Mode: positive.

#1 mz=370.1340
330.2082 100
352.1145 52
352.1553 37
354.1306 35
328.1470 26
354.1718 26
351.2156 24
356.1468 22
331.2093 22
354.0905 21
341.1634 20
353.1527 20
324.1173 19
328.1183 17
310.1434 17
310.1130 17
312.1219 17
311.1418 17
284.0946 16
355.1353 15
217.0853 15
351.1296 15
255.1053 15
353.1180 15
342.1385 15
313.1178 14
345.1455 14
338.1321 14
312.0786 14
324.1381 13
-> Neutral losses: CO to 342.1385, C2H4O2 to 310.1130. RT 3.7 min.

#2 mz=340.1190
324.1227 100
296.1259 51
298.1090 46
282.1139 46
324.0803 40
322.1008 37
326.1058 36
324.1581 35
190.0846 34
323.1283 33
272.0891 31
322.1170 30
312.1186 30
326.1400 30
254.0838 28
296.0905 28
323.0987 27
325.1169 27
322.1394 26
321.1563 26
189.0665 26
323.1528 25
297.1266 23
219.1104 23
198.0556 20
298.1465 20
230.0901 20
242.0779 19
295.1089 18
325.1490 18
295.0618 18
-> Neutral losses: C2H2O to 298.1090, C2H7N to 295.0618. RT 3.6 min.

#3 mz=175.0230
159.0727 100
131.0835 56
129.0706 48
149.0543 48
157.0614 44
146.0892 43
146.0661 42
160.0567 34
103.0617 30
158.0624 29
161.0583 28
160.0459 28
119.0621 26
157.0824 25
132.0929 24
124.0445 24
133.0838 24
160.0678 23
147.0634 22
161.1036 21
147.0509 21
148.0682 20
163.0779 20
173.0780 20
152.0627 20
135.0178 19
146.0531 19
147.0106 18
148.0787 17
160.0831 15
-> No annotation. RT 3.9 min.

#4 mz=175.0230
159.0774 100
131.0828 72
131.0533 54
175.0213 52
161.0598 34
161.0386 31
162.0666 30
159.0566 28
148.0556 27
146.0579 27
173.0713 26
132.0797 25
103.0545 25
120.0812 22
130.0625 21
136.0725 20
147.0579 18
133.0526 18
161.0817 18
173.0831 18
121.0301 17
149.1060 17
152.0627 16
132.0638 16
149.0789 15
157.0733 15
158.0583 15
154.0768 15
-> By mass alone: 103.0545 C8H7+. RT 3.9 min.

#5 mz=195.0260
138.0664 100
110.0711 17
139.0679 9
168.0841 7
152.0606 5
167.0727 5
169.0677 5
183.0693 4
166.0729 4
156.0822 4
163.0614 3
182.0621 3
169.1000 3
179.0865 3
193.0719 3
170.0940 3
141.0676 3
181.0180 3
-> Unassigned. RT 4.0 min.

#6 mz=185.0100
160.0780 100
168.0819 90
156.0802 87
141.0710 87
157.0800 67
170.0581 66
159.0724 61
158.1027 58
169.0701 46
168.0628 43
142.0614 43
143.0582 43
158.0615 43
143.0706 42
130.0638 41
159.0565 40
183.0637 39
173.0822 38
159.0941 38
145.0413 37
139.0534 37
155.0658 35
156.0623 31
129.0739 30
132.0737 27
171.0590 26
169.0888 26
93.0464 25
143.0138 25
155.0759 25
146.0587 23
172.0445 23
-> Not annotated. RT 3.7 min.

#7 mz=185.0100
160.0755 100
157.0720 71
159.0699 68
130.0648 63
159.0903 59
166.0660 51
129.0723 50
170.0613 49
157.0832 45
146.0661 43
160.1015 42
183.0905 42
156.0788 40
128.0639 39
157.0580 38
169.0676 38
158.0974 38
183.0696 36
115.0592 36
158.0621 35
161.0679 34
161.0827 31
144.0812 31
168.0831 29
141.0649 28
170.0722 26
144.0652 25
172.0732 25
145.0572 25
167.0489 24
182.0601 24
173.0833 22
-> No annotation. RT 3.7 min.

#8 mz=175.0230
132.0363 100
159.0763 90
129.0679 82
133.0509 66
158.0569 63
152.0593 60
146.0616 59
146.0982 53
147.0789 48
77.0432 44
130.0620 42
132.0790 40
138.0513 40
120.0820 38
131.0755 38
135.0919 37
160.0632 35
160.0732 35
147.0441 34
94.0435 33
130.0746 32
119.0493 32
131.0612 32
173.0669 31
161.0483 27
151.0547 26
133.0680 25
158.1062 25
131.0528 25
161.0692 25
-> Unassigned. RT 3.9 min.

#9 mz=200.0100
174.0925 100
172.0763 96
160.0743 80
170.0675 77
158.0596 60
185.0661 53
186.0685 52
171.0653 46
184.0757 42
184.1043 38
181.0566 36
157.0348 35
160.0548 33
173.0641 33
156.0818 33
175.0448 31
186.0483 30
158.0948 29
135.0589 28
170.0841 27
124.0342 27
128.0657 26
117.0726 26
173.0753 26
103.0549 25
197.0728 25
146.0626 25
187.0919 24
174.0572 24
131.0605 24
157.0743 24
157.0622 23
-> Not annotated. RT 3.6 min.

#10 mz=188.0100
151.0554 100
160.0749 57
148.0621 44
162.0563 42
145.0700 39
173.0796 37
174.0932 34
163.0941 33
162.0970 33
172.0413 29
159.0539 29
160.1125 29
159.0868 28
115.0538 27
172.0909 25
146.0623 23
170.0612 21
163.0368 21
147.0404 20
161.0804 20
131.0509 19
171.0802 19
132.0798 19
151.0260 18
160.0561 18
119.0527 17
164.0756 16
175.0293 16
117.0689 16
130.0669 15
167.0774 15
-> No confident match or formula. RT 3.7 min.

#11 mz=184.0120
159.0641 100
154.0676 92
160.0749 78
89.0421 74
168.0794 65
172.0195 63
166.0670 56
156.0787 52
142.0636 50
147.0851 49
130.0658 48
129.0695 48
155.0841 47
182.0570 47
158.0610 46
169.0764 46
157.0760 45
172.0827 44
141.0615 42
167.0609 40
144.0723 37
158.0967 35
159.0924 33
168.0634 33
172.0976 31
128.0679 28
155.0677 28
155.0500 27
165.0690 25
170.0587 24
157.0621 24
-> Not annotated. RT 4.1 min.

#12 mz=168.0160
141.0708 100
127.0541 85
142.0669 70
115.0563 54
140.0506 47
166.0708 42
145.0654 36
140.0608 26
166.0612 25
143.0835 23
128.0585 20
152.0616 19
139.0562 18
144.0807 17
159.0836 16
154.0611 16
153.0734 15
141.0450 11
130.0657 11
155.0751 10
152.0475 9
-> No confident match or formula. RT 3.8 min.

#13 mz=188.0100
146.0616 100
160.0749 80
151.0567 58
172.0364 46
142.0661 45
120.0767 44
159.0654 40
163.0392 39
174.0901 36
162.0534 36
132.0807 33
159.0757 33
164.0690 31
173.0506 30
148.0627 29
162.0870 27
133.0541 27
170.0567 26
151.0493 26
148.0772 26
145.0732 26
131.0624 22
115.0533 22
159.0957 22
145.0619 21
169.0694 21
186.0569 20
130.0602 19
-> No confident match or formula. RT 3.7 min.

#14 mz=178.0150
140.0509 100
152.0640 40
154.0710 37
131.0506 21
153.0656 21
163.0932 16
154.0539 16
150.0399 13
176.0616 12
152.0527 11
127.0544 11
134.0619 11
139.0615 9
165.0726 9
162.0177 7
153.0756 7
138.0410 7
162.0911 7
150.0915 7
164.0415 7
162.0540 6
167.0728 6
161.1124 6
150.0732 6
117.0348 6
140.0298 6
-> Unassigned. RT 3.8 min.

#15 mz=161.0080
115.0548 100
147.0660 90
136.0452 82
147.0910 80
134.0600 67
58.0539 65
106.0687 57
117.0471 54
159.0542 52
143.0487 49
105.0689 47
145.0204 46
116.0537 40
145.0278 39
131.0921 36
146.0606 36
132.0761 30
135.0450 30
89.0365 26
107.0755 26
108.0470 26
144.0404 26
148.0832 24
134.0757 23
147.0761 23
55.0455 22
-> No annotation. RT 4.2 min.

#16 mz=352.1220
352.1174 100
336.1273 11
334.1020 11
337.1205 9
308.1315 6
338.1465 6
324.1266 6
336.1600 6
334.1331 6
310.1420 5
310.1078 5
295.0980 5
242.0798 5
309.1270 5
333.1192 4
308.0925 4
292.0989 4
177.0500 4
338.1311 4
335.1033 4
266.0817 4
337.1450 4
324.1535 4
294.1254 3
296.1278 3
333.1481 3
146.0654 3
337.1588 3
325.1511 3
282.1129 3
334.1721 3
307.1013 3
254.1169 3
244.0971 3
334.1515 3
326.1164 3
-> Neutral losses: CO to 324.1266, CO2 to 308.1315, CH3NO to 307.1013. RT 3.6 min.

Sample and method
Sample origin: Lecanicillium psalliotae
MS platform: Xevo TQ MS
Strain: H35
Medium: coffee
Data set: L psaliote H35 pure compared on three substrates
